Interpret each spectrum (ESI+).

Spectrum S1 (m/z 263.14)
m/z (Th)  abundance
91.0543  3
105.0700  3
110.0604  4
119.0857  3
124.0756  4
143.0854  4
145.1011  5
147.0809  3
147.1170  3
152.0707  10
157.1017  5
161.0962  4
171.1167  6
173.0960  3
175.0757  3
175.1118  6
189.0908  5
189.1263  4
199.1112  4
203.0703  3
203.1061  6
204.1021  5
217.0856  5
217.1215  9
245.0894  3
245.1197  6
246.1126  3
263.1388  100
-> Fragments with one fitting formula: 173.0960 C12H13O+, 171.1167 C13H15+, 157.1017 C12H13+, 152.0707 C8H10NO2+, 147.1170 C11H15+, 143.0854 C11H11+, 124.0756 C7H10NO+, 119.0857 C9H11+, 110.0604 C6H8NO+, 105.0700 C8H9+, 91.0543 C7H7+. Retention time: 4.6 min.

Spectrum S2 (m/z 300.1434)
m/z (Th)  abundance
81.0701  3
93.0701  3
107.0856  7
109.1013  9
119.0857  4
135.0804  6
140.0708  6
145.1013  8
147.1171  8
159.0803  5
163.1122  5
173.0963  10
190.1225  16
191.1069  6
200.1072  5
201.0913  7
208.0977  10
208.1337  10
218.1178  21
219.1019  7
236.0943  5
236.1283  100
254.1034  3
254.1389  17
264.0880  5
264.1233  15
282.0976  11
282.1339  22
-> Fragments with one fitting formula: 147.1171 C11H15+, 140.0708 C7H10NO2+, 135.0804 C9H11O+, 109.1013 C8H13+, 107.0856 C8H11+. Retention time: 3.3 min.

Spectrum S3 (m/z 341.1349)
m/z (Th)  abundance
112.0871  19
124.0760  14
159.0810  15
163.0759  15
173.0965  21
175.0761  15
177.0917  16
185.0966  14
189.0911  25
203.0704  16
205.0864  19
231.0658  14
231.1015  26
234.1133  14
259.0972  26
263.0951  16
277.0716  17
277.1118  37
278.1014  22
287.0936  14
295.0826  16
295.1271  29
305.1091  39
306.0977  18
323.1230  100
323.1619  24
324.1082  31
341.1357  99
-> Fragments with one fitting formula: 124.0760 C7H10NO+, 112.0871 C5H10N3+. Retention time: 2.4 min.

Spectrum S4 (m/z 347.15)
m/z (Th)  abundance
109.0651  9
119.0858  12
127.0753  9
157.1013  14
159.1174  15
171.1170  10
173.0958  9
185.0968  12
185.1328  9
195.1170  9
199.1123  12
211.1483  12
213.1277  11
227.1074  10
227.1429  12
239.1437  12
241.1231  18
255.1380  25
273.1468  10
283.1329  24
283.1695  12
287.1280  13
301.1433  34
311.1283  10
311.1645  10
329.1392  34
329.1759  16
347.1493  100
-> Fragments with one fitting formula: 173.0958 C12H13O+, 171.1170 C13H15+, 159.1174 C12H15+, 157.1013 C12H13+, 127.0753 C7H11O2+, 119.0858 C9H11+, 109.0651 C7H9O+. Retention time: 5.2 min.

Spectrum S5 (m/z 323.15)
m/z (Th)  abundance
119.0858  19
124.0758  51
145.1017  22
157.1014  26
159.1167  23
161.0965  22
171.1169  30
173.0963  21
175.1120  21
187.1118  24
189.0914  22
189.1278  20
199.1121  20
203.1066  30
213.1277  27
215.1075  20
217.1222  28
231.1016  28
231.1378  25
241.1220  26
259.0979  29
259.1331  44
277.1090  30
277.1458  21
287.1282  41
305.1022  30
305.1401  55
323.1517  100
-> Fragments with one fitting formula: 171.1169 C13H15+, 159.1167 C12H15+, 157.1014 C12H13+, 124.0758 C7H10NO+, 119.0858 C9H11+. Retention time: 4.5 min.

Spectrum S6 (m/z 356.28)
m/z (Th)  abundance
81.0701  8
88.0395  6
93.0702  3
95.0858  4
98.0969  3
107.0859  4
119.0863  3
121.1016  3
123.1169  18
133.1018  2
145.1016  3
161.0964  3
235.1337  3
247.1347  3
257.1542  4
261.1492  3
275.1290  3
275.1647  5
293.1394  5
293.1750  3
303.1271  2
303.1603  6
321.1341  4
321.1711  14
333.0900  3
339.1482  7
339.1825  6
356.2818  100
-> Fragments with one fitting formula: 133.1018 C10H13+, 123.1169 C9H15+, 121.1016 C9H13+, 107.0859 C8H11+, 98.0969 C6H12N+, 95.0858 C7H11+, 93.0702 C7H9+, 88.0395 C3H6NO2+, 81.0701 C6H9+. Retention time: 6.3 min.

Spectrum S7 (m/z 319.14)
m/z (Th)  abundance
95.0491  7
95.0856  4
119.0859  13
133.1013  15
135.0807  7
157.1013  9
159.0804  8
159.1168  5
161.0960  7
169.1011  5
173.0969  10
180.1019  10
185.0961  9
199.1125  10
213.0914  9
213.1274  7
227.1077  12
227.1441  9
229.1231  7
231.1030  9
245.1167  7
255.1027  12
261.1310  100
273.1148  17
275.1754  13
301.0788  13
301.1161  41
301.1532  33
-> Fragments with one fitting formula: 161.0960 C11H13O+, 159.0804 C11H11O+, 157.1013 C12H13+, 135.0807 C9H11O+, 133.1013 C10H13+, 119.0859 C9H11+, 95.0491 C6H7O+. Retention time: 2.9 min.

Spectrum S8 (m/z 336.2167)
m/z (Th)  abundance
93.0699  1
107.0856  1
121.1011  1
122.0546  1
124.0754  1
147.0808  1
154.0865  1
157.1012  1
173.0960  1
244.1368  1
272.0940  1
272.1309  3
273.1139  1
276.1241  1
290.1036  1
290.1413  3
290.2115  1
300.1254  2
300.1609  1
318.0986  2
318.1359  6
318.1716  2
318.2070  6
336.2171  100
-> Fragments with one fitting formula: 157.1012 C12H13+, 154.0865 C8H12NO2+, 124.0754 C7H10NO+, 121.1011 C9H13+, 107.0856 C8H11+, 93.0699 C7H9+. Retention time: 4.3 min.

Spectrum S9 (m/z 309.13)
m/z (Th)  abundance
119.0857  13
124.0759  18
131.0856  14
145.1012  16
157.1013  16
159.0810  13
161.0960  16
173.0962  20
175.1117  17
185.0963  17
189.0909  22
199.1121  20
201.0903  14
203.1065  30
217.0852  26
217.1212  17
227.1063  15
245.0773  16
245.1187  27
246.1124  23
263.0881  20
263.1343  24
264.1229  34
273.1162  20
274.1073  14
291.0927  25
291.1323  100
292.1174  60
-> Fragments with one fitting formula: 157.1013 C12H13+, 131.0856 C10H11+, 119.0857 C9H11+. Retention time: 3.5 min.

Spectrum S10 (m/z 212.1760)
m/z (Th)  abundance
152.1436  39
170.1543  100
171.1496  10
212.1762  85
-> Fragments with one fitting formula: 171.1496 C9H19N2O+, 170.1543 C10H20NO+, 152.1436 C10H18N+. Retention time: 5.5 min.

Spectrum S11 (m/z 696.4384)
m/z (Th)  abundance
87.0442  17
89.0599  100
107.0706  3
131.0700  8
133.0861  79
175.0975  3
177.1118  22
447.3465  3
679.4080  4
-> Fragments with one fitting formula: 133.0861 C6H13O3+, 131.0700 C6H11O3+, 89.0599 C4H9O2+, 87.0442 C4H7O2+. Retention time: 4.8 min.

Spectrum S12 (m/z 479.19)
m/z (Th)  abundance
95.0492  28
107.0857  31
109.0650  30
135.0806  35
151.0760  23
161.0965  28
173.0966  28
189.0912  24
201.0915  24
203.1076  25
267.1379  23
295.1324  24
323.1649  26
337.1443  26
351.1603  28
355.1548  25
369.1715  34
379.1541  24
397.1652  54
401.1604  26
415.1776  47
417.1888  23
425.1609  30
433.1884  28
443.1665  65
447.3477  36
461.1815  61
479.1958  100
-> Fragments with one fitting formula: 151.0760 C9H11O2+, 135.0806 C9H11O+, 109.0650 C7H9O+, 107.0857 C8H11+, 95.0492 C6H7O+. Retention time: 5.2 min.

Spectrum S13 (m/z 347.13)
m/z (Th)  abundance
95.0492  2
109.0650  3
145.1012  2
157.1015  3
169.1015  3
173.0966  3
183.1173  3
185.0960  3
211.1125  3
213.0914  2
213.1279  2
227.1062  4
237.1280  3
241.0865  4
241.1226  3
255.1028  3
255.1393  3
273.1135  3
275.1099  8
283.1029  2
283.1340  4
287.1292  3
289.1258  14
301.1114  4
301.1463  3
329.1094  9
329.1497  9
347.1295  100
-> Fragments with one fitting formula: 169.1015 C13H13+, 157.1015 C12H13+, 109.0650 C7H9O+, 95.0492 C6H7O+. Retention time: 3.4 min.

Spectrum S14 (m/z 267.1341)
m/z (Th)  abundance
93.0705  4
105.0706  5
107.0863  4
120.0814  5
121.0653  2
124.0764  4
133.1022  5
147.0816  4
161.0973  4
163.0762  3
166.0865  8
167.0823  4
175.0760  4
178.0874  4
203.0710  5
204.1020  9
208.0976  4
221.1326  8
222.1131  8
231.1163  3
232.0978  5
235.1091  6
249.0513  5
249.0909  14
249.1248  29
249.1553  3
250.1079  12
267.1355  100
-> Fragments with one fitting formula: 166.0865 C9H12NO2+, 121.0653 C8H9O+. Retention time: 2.5 min.

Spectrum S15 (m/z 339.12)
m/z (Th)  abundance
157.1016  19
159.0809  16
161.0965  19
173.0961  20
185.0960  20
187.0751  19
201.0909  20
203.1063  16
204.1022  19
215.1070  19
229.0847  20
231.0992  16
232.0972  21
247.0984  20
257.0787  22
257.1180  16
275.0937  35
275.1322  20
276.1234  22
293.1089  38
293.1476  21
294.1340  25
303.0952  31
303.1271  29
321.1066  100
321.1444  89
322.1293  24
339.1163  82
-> Fragments with one fitting formula: 157.1016 C12H13+. Retention time: 2.7 min.

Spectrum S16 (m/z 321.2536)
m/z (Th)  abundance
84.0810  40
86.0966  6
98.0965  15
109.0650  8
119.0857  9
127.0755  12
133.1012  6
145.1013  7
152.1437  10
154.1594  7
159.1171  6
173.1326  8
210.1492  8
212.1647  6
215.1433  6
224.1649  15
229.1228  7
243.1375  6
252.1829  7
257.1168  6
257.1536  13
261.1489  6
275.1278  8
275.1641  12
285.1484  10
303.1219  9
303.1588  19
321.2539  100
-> Fragments with one fitting formula: 173.1326 C13H17+, 159.1171 C12H15+, 154.1594 C10H20N+, 152.1437 C10H18N+, 133.1012 C10H13+, 127.0755 C7H11O2+, 119.0857 C9H11+, 109.0650 C7H9O+, 98.0965 C6H12N+, 86.0966 C5H12N+, 84.0810 C5H10N+. Retention time: 6.2 min.

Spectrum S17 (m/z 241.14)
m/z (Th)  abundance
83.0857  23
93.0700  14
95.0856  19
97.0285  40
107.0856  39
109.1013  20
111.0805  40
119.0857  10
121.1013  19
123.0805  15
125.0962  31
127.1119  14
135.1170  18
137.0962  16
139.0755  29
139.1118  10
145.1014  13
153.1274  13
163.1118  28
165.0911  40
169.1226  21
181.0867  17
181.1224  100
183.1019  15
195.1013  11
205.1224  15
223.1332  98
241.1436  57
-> Fragments with one fitting formula: 127.1119 C8H15O+, 83.0857 C6H11+. Retention time: 5.0 min.

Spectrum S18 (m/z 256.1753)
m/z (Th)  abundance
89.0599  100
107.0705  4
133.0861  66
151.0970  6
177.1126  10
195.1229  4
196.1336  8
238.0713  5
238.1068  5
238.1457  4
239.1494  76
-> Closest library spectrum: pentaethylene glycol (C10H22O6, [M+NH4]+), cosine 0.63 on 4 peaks; too weak to name it. Fragments with one fitting formula: 151.0970 C6H15O4+. Retention time: 2.4 min.

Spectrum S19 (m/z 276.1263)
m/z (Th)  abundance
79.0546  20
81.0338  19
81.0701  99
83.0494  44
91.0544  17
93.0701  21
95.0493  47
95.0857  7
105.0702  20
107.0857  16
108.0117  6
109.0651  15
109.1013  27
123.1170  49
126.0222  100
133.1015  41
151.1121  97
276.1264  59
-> Fragments with one fitting formula: 151.1121 C10H15O+, 133.1015 C10H13+, 123.1170 C9H15+, 109.1013 C8H13+, 109.0651 C7H9O+, 107.0857 C8H11+, 105.0702 C8H9+, 95.0857 C7H11+, 95.0493 C6H7O+, 93.0701 C7H9+, 91.0544 C7H7+, 83.0494 C5H7O+, 81.0701 C6H9+, 81.0338 C5H5O+, 79.0546 C6H7+. Retention time: 6.3 min.

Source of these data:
Source given for the study: environmental samples
Mass spectrometer: Q Exactive
Extract: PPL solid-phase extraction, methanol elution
Material: seawater dissolved organic matter
Method: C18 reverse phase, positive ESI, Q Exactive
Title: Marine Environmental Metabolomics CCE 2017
